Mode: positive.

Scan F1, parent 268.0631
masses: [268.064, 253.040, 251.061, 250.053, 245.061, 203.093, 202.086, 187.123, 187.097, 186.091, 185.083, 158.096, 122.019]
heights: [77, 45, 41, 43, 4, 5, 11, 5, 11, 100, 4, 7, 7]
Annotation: Peaks explained: 250.053 C12H12NO3S+, 202.086 C12H12NO2+, 186.091 C12H12NO+, 158.096 C11H12N+. C12H14NO4S+; most likely C12H13NO4S as [M+H]+. No structure assigned. Likely class: Naphthalenes. Estimated probability 0.78. tR 147 s.
Structure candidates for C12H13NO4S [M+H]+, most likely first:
5-(dimethylamino)-1-hydroxynaphthalene-2-sulfonic acid, CN(C)c1cccc2c(O)c(S(=O)(=O)O)ccc12: 34%
6-(dimethylamino)-4-hydroxynaphthalene-2-sulfonic acid, CN(C)c1ccc2cc(S(=O)(=O)O)cc(O)c2c1: 3%
other: 63%

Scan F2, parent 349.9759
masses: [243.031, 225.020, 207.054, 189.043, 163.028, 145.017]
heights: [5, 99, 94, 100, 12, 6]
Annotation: Candidate ion formulas, none certain: C11H10Cl2N3O4S+ (91% of fragment height). tR 177 s.

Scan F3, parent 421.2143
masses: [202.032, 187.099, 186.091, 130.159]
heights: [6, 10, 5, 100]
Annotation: Fragment formulas: 202.032 C11H8NOS+, 187.099 C9H15O4+, 130.159 C8H20N+. C22H33N2O4S+; most likely C22H32N2O4S as [M+H]+. No structure assigned. Estimated probability 0.78. tR 430 s.

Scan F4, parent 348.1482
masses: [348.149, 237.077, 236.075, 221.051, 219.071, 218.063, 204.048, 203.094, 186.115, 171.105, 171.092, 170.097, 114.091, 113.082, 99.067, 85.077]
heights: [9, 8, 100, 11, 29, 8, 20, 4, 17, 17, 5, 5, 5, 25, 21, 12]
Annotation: Candidate ion formulas, none certain: C16H22N5O2S+ (100% of fragment height). By mass alone: 85.077 C4H9N2+. tR 632 s.

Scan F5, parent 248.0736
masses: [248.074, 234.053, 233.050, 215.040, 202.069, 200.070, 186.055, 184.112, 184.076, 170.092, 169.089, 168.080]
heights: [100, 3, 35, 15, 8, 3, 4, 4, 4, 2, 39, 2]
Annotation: C13H14NO2S+; most likely C13H13NO2S as [M+H]+. No structure assigned. Estimated probability 0.88. tR 838 s.

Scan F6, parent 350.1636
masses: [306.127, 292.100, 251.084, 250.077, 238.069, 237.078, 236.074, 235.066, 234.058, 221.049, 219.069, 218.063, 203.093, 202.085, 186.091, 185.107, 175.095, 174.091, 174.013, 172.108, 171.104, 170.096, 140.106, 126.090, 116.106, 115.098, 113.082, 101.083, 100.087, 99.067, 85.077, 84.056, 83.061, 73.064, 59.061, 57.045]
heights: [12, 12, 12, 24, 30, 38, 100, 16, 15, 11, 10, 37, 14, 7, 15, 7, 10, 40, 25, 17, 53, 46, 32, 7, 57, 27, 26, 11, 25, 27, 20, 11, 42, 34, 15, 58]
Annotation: Best ion formula, uncertain: C16H24N5O2S+. Estimated probability 0.76. tR 933 s.

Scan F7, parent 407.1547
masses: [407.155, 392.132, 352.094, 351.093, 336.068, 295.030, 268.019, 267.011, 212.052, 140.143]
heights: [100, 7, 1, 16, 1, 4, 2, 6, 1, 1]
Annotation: Candidate ion formulas, none certain: C18H23N4O7+ (93% of fragment height). Losses from the precursor: C4H8 to 351.093. tR 1065 s.

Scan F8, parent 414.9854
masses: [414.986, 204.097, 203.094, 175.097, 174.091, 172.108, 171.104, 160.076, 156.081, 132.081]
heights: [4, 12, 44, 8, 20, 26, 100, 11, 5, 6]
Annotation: Candidate ion formulas, none certain: C12H17BrKN4O3S+ (91% of fragment height). tR 1179 s.

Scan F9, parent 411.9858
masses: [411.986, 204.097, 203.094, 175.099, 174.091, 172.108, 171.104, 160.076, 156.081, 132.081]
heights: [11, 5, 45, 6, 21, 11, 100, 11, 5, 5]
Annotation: Best ion formula, uncertain: C14H15Cl3N3O3S+. The selected precursor is its M+2 isotope peak. Estimated probability 0.53. tR 1182 s.

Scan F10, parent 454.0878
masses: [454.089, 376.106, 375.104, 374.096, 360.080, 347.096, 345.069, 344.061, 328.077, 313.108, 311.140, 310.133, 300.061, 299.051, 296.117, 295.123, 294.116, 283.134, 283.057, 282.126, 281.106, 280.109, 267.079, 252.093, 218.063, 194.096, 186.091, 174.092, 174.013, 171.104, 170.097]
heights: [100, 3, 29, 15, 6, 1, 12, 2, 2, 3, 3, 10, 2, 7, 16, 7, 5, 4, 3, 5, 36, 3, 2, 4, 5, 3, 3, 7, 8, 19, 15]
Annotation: Candidate ion formulas, none certain: C22H20N3O4S2+ (100% of fragment height). tR 1188 s.

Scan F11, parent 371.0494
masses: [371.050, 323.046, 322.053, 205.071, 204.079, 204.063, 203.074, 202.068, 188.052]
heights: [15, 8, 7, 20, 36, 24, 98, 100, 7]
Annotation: Candidate ion formulas, none certain: C12H16N2NaO8S+ (100% of fragment height). tR 2243 s.

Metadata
Source given for the study: environmental samples
Method: carbonyl derivatization
Study: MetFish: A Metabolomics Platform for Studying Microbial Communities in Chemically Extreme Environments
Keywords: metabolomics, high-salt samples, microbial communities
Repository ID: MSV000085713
